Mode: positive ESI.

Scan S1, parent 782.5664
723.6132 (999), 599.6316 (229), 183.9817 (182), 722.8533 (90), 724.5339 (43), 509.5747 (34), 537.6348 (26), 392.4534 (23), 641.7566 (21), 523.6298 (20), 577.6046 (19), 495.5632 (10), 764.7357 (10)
The ion is C42H82NNaO8P+. A better scan would help confirm this. Much of the strong signal is not assigned to this ion. Elutes at 84.5 min.

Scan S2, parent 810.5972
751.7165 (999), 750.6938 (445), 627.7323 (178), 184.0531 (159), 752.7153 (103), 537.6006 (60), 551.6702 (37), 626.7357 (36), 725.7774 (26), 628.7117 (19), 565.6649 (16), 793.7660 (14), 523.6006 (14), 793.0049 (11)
Ion formula probably C46H85NO8P+. A better scan would help confirm this. Much of the strong signal is not assigned to this ion. Elutes at 84.6 min.

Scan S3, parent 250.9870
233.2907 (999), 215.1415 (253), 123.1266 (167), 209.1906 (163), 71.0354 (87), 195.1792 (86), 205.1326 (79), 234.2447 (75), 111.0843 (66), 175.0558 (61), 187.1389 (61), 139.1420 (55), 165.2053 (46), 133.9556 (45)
Reads as inorganic or metal-containing ion. A better scan would help confirm this. (p = 0.78). Elutes at 84.6 min.

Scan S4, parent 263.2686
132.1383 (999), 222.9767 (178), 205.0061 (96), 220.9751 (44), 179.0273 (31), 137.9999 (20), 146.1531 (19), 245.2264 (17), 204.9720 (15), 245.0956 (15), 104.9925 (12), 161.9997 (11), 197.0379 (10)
Ion formula probably C14H35N2O2+. (p = 0.81). Elutes at 84.9 min.
Peaks: 132.1383 C7H18NO+ (C7H17NO lost)

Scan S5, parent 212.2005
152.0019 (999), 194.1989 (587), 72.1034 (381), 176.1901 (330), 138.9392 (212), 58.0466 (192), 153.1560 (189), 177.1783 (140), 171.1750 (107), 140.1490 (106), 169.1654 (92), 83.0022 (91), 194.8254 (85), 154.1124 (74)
Ion formula probably C13H26NO+. Much of the strong signal is not assigned to this ion. Elutes at 85.0 min.

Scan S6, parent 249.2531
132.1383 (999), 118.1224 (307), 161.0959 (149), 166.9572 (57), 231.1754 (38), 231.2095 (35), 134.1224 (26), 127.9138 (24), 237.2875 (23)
Fragments with one fitting formula: 132.1383 C7H18NO+, 118.1224 C6H16NO+. Elutes at 85.0 min.

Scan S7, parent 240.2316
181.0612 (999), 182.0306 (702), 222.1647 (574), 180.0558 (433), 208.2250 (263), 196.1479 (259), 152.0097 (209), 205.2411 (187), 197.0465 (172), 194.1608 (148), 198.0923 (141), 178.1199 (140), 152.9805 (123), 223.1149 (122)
Ion formula probably C15H30NO+. Much of the strong signal is not assigned to this ion. Elutes at 85.0 min.

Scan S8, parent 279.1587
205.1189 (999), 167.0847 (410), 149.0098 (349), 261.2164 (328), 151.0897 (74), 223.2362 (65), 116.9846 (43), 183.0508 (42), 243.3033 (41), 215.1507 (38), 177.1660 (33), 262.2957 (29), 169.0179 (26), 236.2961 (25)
The ion is C16H23O4+. A better scan would help confirm this. Much of the strong signal is not assigned to this ion. Elutes at 85.1 min.

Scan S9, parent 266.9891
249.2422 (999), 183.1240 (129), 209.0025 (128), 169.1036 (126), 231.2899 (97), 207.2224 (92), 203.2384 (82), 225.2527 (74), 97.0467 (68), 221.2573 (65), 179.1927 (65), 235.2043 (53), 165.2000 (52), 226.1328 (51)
Reads as inorganic or metal-containing ion. A better scan would help confirm this. (p = 0.78). Elutes at 85.3 min.

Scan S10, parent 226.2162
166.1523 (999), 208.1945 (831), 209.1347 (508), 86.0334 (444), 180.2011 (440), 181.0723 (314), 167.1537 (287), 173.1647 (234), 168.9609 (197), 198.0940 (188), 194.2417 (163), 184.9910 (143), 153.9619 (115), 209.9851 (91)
Ion formula probably C14H28NO+. This ion alone may not settle the call. Much of the strong signal is not assigned to this ion. Elutes at 85.4 min.

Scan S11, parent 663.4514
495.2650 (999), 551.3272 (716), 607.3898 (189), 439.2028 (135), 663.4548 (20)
[M+H]+ of C42H63O4P, probably Tris(2,4-di-tert-butylphenyl)phosphate, CC(C)(C)c1ccc(OP(=O)(Oc2ccc(C(C)(C)C)cc2C(C)(C)C)Oc2ccc(C(C)(C)C)cc2C(C)(C)C)c(C(C)(C)C)c1. Class: Organic phosphoric acids and derivatives. (p = 0.80). Elutes at 85.4 min.
Peaks: 663.4548 C42H64O4P+ (precursor); 607.3898 C38H56O4P+ (C4H8 lost); 551.3272 C34H48O4P+ (C8H16 lost); 495.2650 C30H40O4P+ (C12H24 lost); 439.2028 C26H32O4P+
Ranked candidates for C42H63O4P [M+H]+: Tris(2,4-di-tert-butylphenyl)phosphate, CC(C)(C)c1ccc(OP(=O)(Oc2ccc(C(C)(C)C)cc2C(C)(C)C)Oc2ccc(C(C)(C)C)cc2C(C)(C)C)c(C(C)(C)C)c1 (80%); tris(3,5-ditert-butylphenyl) phosphate, CC(C)(C)c1cc(OP(=O)(Oc2cc(C(C)(C)C)cc(C(C)(C)C)c2)Oc2cc(C(C)(C)C)cc(C(C)(C)C)c2)cc(C(C)(C)C)c1 (4%); not listed (16%)

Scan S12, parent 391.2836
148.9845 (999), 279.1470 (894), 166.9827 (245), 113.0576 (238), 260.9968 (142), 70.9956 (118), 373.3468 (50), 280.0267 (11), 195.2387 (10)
Ion formula probably C24H39O4+. A better scan would help confirm this. Much of the strong signal is not assigned to this ion. Elutes at 85.4 min.

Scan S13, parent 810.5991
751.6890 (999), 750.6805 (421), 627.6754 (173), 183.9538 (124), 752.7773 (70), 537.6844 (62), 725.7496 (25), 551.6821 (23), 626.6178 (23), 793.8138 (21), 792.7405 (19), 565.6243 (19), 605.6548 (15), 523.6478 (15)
Ion formula probably C46H85NO8P+. Much of the strong signal is not assigned to this ion. Elutes at 85.6 min.

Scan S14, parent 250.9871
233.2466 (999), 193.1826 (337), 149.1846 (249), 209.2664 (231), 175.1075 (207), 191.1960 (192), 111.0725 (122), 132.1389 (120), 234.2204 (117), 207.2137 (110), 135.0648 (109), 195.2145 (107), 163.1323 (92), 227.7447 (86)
Reads as inorganic or metal-containing ion. A better scan would help confirm this. (p = 0.78). Elutes at 85.8 min.

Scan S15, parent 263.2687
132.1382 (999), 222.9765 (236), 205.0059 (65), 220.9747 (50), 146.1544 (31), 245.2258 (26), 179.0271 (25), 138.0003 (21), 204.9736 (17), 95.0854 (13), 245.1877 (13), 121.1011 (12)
Ion formula probably C14H35N2O2+. (p = 0.81). Elutes at 85.9 min.
Peaks: 132.1382 C7H18NO+ (C7H17NO lost)

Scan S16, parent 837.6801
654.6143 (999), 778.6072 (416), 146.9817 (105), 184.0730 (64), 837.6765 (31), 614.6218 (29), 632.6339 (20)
Likely the lipid SM 42:1;O2 (C47H95N2O6P, [M+Na]+). (p = 0.83). Elutes at 85.9 min.
Peaks: 837.6765 C47H95N2NaO6P+ (precursor); 778.6072 C44H86NNaO6P+ (C3H9N lost); 146.9817 C2H5NaO4P+

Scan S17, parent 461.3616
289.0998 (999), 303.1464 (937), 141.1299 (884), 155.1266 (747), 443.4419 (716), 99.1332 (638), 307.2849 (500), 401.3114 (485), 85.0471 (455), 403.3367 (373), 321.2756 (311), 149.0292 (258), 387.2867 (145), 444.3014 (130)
The ion is C29H49O4+. A better scan would help confirm this. Much of the strong signal is not assigned to this ion. Elutes at 86.1 min.

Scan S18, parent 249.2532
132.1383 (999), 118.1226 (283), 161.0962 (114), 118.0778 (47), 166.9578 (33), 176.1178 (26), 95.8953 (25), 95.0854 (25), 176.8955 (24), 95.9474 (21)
Fragments with one fitting formula: 132.1383 C7H18NO+, 118.1226 C6H16NO+. Elutes at 86.1 min.

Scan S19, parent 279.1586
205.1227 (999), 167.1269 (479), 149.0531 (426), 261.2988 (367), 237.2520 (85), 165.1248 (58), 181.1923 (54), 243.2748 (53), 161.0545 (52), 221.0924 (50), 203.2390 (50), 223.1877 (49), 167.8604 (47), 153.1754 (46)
Ion formula probably C16H23O4+. Elutes at 86.1 min.

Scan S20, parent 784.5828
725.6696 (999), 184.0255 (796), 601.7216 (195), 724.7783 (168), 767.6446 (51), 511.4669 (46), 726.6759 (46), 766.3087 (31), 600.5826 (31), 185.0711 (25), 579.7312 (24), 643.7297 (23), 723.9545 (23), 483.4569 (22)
Ion formula probably C44H83NO8P+. Much of the strong signal is not assigned to this ion. Elutes at 86.2 min.

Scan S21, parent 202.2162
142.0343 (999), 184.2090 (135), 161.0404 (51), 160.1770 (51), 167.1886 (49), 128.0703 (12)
Ion formula probably C12H28NO+. Much of the strong signal is not assigned to this ion. Elutes at 86.3 min.

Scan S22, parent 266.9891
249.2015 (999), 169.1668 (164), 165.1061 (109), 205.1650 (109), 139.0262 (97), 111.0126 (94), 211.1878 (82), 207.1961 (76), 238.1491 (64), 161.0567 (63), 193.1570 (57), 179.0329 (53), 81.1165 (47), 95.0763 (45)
Reads as inorganic or metal-containing ion. A better scan would help confirm this. (p = 0.78). Elutes at 86.4 min.

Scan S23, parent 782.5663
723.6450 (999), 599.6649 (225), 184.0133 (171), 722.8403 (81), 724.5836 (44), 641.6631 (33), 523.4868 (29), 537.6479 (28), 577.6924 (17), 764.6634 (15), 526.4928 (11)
Ion formula probably C44H81NO8P+. A better scan would help confirm this. Much of the strong signal is not assigned to this ion. Elutes at 86.5 min.

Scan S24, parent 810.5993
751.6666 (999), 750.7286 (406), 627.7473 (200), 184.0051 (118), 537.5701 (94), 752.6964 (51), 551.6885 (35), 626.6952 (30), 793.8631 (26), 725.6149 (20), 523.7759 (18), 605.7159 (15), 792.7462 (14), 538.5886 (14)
Ion formula probably C46H85NO8P+. Much of the strong signal is not assigned to this ion. Elutes at 86.7 min.

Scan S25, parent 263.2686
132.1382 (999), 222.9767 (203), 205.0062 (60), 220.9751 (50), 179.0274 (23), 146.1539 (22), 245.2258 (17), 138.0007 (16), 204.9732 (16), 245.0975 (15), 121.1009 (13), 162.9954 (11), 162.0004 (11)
Ion formula probably C14H35N2O2+. (p = 0.81). Elutes at 86.9 min.
Peaks: 132.1382 C7H18NO+ (C7H17NO lost)

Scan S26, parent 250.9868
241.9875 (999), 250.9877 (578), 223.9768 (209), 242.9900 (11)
Reads as inorganic or metal-containing ion. A better scan would help confirm this. (p = 0.76). Elutes at 87.0 min.

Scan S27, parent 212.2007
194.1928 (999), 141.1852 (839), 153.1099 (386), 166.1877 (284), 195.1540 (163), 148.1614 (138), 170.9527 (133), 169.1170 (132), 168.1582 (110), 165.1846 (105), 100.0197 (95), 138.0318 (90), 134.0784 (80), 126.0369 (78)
Ion formula probably C13H26NO+. Much of the strong signal is not assigned to this ion. Elutes at 87.0 min.

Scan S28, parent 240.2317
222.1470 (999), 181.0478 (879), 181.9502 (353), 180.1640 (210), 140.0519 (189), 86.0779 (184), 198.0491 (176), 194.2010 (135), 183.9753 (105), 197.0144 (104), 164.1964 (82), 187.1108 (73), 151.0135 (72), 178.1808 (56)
Ion formula probably C15H30NO+. Much of the strong signal is not assigned to this ion. Elutes at 87.1 min.

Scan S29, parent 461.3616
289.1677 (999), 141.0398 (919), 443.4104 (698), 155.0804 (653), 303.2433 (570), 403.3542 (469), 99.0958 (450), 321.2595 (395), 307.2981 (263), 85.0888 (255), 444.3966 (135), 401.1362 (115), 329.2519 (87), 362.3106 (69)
The ion is C29H49O4+. A better scan would help confirm this. Much of the strong signal is not assigned to this ion. Elutes at 87.1 min.

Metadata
Organism or sample type: Papio anubis
Mass spectrometer: LTQ Orbitrap Velos (Thermo Scientific)
Material: fetal cardiac tissue
Study: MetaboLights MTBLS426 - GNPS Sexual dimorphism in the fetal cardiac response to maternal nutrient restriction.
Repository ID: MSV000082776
